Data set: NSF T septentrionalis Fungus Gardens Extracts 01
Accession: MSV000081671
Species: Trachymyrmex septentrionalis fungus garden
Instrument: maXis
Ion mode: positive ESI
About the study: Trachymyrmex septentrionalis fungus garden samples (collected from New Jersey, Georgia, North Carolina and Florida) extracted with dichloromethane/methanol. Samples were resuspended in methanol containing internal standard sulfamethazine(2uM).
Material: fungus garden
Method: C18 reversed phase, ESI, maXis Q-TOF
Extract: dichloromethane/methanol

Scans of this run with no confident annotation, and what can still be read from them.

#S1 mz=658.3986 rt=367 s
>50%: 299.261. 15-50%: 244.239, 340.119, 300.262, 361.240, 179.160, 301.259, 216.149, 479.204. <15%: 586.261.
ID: Ion formula probably C30H60NO14+. A better scan would help confirm this.

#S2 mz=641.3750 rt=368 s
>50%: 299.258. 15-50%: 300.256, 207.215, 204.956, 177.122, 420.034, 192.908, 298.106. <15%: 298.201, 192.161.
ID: Ion formula probably C30H57O14+. A better scan would help confirm this. Some main peaks are unassigned, so the spectrum may be mixed.

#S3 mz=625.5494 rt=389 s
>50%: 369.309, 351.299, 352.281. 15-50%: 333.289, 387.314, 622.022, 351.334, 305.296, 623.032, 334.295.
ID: Ion formula probably C37H73N2O5+.

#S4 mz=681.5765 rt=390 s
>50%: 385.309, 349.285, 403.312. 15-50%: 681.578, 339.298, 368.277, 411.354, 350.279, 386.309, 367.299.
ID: Ion formula probably C40H77N2O6+. A better scan would help confirm this.

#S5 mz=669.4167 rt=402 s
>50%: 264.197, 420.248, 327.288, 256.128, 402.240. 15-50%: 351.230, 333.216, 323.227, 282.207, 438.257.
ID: Ion formula probably C34H62NaO11+. This ion alone may not settle the call.
Peak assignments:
  m/z 327.288 C20H39O3+
  m/z 420.248 C22H37NaO6+•

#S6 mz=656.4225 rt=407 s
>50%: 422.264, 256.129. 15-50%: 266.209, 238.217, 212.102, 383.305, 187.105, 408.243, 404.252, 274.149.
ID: Ion formula probably C32H58N5O9+. A better scan would help confirm this.
Chance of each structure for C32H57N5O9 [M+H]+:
  Stephensiolide G, CCCCCCCCCCCC(=O)NC1C(=O)NC(CO)C(=O)NC(CO)C(=O)NC(C(C)C)C(=O)NC(C(C)C)C(=O)OC1C: 24%
  Globomycin, CCCCCCC1OC(=O)CN=C(O)C(C(C)O)N=C(O)C(CO)N=C(O)C(C(C)CC)N=C(O)C(CC(C)C)N(C)C(=O)C1C: 6%
  something else: 70%
Peak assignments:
  m/z 212.102 C9H14N3O3+
  m/z 238.217 C15H28NO+
  m/z 256.129 C11H18N3O4+
  m/z 266.209 C14H26N4O+•
  m/z 383.305 C25H39N2O+
  m/z 404.252 C22H34N3O4+
  m/z 408.243 C16H34N5O7+
  m/z 422.264 C22H36N3O5+

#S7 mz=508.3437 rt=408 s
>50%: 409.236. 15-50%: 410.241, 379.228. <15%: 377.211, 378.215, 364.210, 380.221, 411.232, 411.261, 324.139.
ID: Tentative formulas, best first: C32H46NO4+ 0.08. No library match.

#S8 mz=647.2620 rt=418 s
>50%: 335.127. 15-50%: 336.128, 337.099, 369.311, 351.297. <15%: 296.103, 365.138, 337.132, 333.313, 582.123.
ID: Ion formula probably C38H40NaO8+.
Peak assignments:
  m/z 335.127 C21H19O4+
  m/z 365.138 C22H21O5+

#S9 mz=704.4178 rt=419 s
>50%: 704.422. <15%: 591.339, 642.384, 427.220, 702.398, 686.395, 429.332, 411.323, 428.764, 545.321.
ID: Ion formula probably C34H59N5NaO9+. This ion alone may not settle the call.

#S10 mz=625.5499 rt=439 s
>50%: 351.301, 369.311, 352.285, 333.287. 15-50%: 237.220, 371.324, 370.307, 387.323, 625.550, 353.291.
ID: Tentatively CCCCCCCCCCCCCCCC(=O)OC(CCCCCCCCCCCCC)CC(=O)NC(CCCN)C(=O)O or a related isomer (C37H72N2O5, [M+H]+). Class: Carboxylic acids and derivatives.
Chance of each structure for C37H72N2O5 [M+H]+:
  CCCCCCCCCCCCCCCC(=O)OC(CCCCCCCCCCCCC)CC(=O)NC(CCCN)C(=O)O: 14%
  CCCCCCCCCCCCCCCC(=O)OC(CCCCCCCC)CCCCCCC(=O)NC(CCCN)C(=O)O: 4%
  something else: 82%
Peak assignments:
  m/z 351.301 C21H39N2O2+
  m/z 352.285 C21H38NO3+
  m/z 369.311 C21H41N2O3+
  m/z 387.323 C21H43N2O4+
  m/z 625.550 C37H73N2O5+ precursor

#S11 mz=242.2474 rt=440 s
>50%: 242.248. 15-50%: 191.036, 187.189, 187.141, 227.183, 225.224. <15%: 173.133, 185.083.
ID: The ion is C15H32NO+. A better scan would help confirm this.

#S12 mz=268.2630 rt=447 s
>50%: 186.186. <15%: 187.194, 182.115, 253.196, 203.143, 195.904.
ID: Ion formula probably C17H34NO+.
Peak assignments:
  m/z 186.186 C11H24NO+ (C6H10 lost)

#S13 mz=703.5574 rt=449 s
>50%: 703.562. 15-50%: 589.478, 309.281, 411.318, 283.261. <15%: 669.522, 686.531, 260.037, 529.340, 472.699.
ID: Ion formula probably C40H76N2NaO6+. This ion alone may not settle the call.

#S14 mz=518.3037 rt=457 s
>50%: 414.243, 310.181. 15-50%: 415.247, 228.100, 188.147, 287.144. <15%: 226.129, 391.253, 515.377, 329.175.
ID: Tentative formulas, best first: C28H44N3O4S+ 0.21. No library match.

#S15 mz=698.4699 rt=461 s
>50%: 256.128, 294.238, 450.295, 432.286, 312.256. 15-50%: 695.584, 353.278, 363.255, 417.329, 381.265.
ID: Tentatively the lipid PE 31:1 (C36H70NO8P, [M+Na]+). This ion alone may not settle the call.
Peak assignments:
  m/z 450.295 C20H46NNaO6P+
